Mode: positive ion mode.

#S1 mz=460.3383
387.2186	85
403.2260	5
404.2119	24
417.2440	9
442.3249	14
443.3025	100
Best ion formula, uncertain: C28H46NO4+. This scan alone may not settle the call. tR 21.2 min.

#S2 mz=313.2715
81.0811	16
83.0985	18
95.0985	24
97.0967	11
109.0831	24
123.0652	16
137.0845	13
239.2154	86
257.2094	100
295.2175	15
Best ion formula, uncertain: C19H37O3+. Some main peaks are unassigned, so the spectrum may be mixed. tR 21.7 min.

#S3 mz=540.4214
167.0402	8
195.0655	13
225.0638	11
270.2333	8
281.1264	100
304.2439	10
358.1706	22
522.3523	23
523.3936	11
Best ion formula, uncertain: C31H58NO6+. This scan alone may not settle the call. tR 22.1 min.

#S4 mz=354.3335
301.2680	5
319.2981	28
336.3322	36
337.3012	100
Best ion formula, uncertain: C22H44NO2+. Some main peaks are unassigned, so the spectrum may be mixed. tR 21.1 min.

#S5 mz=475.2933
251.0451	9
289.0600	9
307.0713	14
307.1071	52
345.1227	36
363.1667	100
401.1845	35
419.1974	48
Best ion formula, uncertain: C28H44O4P+. Some main peaks are unassigned, so the spectrum may be mixed. tR 20.4 min.

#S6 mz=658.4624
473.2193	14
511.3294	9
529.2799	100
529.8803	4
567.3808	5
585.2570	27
The ion is C39H64NO7+. This scan alone may not settle the call. Some main peaks are unassigned, so the spectrum may be mixed. tR 21.7 min.

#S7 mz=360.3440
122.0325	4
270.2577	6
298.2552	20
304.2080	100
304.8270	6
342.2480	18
Best ion formula, uncertain: C21H46NO3+. This scan alone may not settle the call. Some main peaks are unassigned, so the spectrum may be mixed. tR 20.7 min.

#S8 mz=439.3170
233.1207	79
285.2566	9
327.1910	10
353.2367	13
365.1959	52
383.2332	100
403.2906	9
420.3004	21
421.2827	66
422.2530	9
The ion is C29H43O3+. This scan alone may not settle the call. Some main peaks are unassigned, so the spectrum may be mixed. tR 21.1 min.

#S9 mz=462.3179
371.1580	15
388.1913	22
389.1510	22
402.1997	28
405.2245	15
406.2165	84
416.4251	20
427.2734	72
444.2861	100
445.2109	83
Best ion formula, uncertain: C27H44NO5+. Some main peaks are unassigned, so the spectrum may be mixed. tR 21.4 min.

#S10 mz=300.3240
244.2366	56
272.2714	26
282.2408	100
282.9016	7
The ion is C19H42NO+. This scan alone may not settle the call. Some main peaks are unassigned, so the spectrum may be mixed. tR 21.2 min.

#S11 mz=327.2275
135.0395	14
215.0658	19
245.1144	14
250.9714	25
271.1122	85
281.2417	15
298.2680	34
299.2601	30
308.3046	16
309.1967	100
Best ion formula, uncertain: C22H31O2+. This scan alone may not settle the call. Some main peaks are unassigned, so the spectrum may be mixed. tR 21.4 min.

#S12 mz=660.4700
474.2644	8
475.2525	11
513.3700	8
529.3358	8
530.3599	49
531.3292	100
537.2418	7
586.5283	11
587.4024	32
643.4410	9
Best ion formula, uncertain: C39H64NO7+. The selected precursor is its M+2 isotope peak. tR 21.8 min.

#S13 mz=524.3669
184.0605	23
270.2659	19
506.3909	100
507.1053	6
The ion is C26H55NO7P+. This scan alone may not settle the call. Some main peaks are unassigned, so the spectrum may be mixed. tR 21.2 min.

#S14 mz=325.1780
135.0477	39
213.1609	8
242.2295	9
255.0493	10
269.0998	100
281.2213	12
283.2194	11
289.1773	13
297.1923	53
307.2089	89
Best ion formula, uncertain: C21H25O3+. This scan alone may not settle the call. Some main peaks are unassigned, so the spectrum may be mixed. tR 22.4 min.

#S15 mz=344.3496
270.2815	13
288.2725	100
Best ion formula, uncertain: C21H46NO2+. Some main peaks are unassigned, so the spectrum may be mixed. tR 21.8 min.

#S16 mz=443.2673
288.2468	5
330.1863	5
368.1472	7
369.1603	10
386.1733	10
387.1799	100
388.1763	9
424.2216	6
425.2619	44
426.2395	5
Best ion formula, uncertain: C27H37O5+. The selected precursor is its M+2 isotope peak. tR 20.5 min.

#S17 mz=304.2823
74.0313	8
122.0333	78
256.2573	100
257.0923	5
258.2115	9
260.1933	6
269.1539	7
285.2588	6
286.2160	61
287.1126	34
Best ion formula, uncertain: C17H38NO3+. This scan alone may not settle the call. Some main peaks are unassigned, so the spectrum may be mixed. tR 21.5 min.

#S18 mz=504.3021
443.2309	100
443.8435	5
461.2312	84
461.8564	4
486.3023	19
Best ion formula, uncertain: C23H48NNaO7P+. This scan alone may not settle the call. Some main peaks are unassigned, so the spectrum may be mixed. tR 22.0 min.

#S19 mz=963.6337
341.2368	11
464.3746	21
482.2982	100	C26H45NO5P+
945.6630	5
Best ion formula, uncertain: C46H97N2O14P2+. This scan alone may not settle the call. tR 22.1 min.

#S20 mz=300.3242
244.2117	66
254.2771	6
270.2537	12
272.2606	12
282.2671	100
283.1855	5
The ion is C19H42NO+. This scan alone may not settle the call. Some main peaks are unassigned, so the spectrum may be mixed. tR 22.3 min.

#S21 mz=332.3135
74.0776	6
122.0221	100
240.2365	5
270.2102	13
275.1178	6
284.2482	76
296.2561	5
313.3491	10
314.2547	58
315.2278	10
The ion is C19H42NO3+. This scan alone may not settle the call. tR 21.5 min.

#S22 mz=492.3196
288.3277	4
418.3511	6
419.2334	5	C24H36O4P+ (loss of C4H11N)
435.2444	8
436.2466	52
456.3872	5
457.3247	4
474.3639	26
475.3153	100	C28H46NO3P+•
483.5060	13
Best ion formula, uncertain: C28H47NO4P+. This ion alone may not settle the call. tR 21.6 min.

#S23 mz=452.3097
280.2978	100	C19H38N+
298.3083	44	C19H40NO+
378.2739	11	C19H41NO4P+ (loss of C3H6O2)
434.2995	18	C22H45NO5P+ (loss of H2O)
452.3131	12	C22H47NO6P+ (precursor)
Tentatively the lipid LPE O-17:1 (C22H46NO6P, [M+H]+). This scan alone may not settle the call. tR 21.9 min.

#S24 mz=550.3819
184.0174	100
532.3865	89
Best ion formula, uncertain: C28H57NO7P+. This scan alone may not settle the call. tR 20.9 min.

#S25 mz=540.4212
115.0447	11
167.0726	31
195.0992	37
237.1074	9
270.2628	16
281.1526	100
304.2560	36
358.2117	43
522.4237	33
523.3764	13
Best ion formula, uncertain: C31H58NO6+. This scan alone may not settle the call. tR 21.0 min.

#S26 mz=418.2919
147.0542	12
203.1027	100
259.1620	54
The ion is C25H40NO4+. This scan alone may not settle the call. Some main peaks are unassigned, so the spectrum may be mixed. tR 20.8 min.

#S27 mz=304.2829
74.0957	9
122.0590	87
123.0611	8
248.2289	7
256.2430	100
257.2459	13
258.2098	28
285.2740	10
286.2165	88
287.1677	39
The ion is C17H38NO3+. This scan alone may not settle the call. tR 22.4 min.

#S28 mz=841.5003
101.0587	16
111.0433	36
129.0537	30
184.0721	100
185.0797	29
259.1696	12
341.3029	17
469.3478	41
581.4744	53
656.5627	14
No formula scored well. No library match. tR 21.5 min.

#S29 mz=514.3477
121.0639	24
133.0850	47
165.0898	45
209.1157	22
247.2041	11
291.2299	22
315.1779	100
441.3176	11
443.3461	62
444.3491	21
Likely formula C31H44O5 ([M+NH4]+, ion C31H48NO5+). tR 20.7 min.

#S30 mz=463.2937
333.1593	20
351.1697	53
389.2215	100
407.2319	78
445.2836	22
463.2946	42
Mass differences fit H2O to 445.2836, C4H8 to 407.2319. Ranked ion formulas (unconfirmed): C27H44O4P+ (score 0.46, explains 93%). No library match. tR 20.8 min.

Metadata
Organism or sample type: Homo sapiens
Acquired on: LTQ Orbitrap Velos
Preparation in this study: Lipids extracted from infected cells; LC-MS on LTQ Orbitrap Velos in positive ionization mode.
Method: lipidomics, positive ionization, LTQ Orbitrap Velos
Dose: MOI 5
Strain: 2B4
Time: 0 h post-infection
Material: cells
Treatment: icSARS-CoV infection
Project: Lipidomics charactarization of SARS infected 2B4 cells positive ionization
Keywords: proteomics
